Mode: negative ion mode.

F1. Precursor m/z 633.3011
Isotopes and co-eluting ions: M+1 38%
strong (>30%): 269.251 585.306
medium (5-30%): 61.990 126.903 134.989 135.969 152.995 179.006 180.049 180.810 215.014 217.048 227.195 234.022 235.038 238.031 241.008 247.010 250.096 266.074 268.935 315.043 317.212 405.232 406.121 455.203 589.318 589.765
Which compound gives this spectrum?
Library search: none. Formula: undetermined. Neutral losses: CO2 to 589.318, CH4S to 585.306. tR 3.9 min.

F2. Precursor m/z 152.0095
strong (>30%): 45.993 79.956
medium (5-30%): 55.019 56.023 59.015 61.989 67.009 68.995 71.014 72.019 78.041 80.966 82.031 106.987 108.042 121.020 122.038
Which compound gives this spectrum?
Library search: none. Formula: undetermined. By mass alone: 59.015 C2H3O2-. tR 3.9 min.

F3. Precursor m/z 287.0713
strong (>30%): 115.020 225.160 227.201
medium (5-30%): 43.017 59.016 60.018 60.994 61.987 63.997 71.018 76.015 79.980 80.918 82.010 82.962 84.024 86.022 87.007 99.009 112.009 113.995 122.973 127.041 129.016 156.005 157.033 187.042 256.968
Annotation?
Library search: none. Formula: undetermined. By mass alone: 59.016 C2H3O2-. tR 3.8 min.

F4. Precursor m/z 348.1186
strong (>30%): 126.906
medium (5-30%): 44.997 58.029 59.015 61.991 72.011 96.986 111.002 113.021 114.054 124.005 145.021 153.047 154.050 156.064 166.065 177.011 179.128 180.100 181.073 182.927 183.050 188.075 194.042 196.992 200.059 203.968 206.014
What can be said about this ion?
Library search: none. Formula: undetermined. By mass alone: 72.011 C2H2NO2-, 59.015 C2H3O2-, 58.029 C2H4NO-. tR 3.9 min.

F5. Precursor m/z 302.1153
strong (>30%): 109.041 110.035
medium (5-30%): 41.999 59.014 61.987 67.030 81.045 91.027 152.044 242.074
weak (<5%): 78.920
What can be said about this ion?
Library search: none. Candidate ion formulas, none certain: C12H20N3O4S- (score 0.09, explains 80%). By mass alone: 67.030 C3H3N2-, 59.014 C2H3O2-. tR 3.8 min.

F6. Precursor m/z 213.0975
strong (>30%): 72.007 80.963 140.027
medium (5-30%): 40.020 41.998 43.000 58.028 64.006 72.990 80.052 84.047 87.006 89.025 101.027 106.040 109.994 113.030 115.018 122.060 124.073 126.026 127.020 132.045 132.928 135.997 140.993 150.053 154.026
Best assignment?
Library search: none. Formula: undetermined. Neutral losses: C3H9N to 154.026. By mass alone: 84.047 C4H6NO-, 40.020 C2H2N-. tR 3.8 min.

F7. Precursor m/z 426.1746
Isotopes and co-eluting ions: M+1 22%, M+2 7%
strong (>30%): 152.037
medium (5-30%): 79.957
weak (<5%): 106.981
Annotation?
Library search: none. Candidate ion formulas, none certain: C24H28NO4S- (score 0.32, explains 100%). tR 3.7 min.

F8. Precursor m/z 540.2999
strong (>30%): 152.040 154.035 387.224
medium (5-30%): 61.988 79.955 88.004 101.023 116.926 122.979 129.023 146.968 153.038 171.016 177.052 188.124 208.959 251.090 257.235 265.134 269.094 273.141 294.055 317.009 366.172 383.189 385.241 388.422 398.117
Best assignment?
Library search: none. Candidate ion formulas, none certain: C28H46NO7S- (score 0.21, explains 57%). tR 3.7 min.

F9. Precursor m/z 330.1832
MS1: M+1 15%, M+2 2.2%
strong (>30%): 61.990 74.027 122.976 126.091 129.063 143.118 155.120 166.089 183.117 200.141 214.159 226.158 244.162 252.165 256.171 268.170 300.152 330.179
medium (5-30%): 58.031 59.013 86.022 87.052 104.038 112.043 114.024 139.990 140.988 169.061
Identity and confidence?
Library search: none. Formula: undetermined. By mass alone: 112.043 C5H6NO2-, 58.031 C2H4NO-. tR 3.8 min.

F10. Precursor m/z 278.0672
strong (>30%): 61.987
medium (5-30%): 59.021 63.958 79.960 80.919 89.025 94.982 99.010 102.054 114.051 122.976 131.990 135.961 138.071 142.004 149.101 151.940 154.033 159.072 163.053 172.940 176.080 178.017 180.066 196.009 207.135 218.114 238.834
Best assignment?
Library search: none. Formula: undetermined. By mass alone: 99.010 C4H3O3-, 89.025 C3H5O3-. tR 3.8 min.

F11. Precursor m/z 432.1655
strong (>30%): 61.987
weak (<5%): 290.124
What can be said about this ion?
Tentative composition C22H26NO8-. Much of the strong signal is not assigned to this ion. tR 3.7 min.

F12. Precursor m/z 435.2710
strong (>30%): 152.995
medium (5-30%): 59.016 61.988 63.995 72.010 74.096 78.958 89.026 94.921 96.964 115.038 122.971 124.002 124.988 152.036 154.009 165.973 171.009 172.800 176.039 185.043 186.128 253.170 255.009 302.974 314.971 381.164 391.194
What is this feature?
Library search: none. Formula: undetermined. By mass alone: 72.010 C2H2NO2-, 59.016 C2H3O2-. tR 3.8 min.

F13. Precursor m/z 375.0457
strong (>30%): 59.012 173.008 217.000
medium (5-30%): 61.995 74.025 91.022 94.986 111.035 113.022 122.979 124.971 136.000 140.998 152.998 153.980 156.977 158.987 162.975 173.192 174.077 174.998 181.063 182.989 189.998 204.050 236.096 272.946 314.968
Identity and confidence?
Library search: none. Formula: undetermined. By mass alone: 173.192 C11H25O-, 74.025 C2H4NO2-. tR 3.9 min.

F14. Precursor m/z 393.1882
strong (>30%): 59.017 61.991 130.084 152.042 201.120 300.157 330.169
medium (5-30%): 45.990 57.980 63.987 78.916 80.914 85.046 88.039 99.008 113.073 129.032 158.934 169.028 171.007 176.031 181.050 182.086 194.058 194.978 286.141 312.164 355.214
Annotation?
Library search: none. Formula: undetermined. By mass alone: 113.073 C5H9N2O-, 88.039 C3H6NO2-. tR 3.8 min.

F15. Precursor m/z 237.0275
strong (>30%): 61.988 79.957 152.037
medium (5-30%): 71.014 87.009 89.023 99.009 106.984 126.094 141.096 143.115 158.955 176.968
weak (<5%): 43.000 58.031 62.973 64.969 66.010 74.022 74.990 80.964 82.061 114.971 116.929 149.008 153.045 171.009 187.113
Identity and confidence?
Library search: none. Formula: undetermined. By mass alone: 87.009 C3H3O3-, 71.014 C3H3O2-. tR 3.7 min.

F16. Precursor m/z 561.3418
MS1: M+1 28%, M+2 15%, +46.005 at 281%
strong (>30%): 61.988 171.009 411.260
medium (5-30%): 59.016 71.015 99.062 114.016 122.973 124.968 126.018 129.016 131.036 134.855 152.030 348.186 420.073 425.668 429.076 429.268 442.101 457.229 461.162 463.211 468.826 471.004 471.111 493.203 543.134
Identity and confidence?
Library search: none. Formula: undetermined. By mass alone: 71.015 C3H3O2-, 59.016 C2H3O2-. tR 3.8 min.

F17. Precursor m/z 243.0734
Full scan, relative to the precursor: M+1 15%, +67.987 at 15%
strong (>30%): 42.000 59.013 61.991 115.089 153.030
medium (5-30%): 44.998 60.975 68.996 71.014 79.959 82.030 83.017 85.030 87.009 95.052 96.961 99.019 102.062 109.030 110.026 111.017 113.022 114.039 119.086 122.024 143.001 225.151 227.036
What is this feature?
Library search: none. Formula: undetermined. By mass alone: 110.026 C5H4NO2-, 87.009 C3H3O3-, 71.014 C3H3O2-. tR 3.8 min.

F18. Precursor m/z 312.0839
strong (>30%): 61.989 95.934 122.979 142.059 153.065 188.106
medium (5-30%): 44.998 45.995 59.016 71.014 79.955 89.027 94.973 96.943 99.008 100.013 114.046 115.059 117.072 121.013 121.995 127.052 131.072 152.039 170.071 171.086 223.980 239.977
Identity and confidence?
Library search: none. Formula: undetermined. By mass alone: 117.072 C9H9-, 71.014 C3H3O2-, 59.016 C2H3O2-. tR 3.8 min.

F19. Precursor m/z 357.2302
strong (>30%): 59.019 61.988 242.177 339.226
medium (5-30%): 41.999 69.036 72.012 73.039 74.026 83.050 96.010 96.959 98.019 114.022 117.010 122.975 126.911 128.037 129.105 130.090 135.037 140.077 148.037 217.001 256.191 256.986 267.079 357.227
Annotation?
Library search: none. Formula: undetermined. Neutral losses: H2O to 339.226. By mass alone: 96.010 C4H2NO2-, 74.026 C2H4NO2-. tR 3.9 min.

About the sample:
Species: Haliotis discus hannai
Mass spectrometer: ABI Sciex 5600 TripleTOF
Study design: Juvenile Pacific abalone were acclimated at 10 °C or 30 °C for 62 days, then exposed to acute 31 °C heat stress. Hepatopancreas metabolomes were compared before and after heat exposure to study metabolic adaptation to heat.
Preparation in this study: Hepatopancreas of three pooled abalones ground in liquid nitrogen, extracted with methanol:acetonitrile:water 2:2:1, dried and reconstituted; HILIC UHPLC (BEH Amide) on TripleTOF 6600, positive and negative mode.
Material: hepatopancreas
Acclimation: 30 °C for 62 days
Treatment: 31 °C acute heat for 3 hours
Method: negative ion mode, HILIC
Title: Metabolomics Adaptation of Juvenile Pacific Abalone Haliotis discus hannai to Heat Stress
Repository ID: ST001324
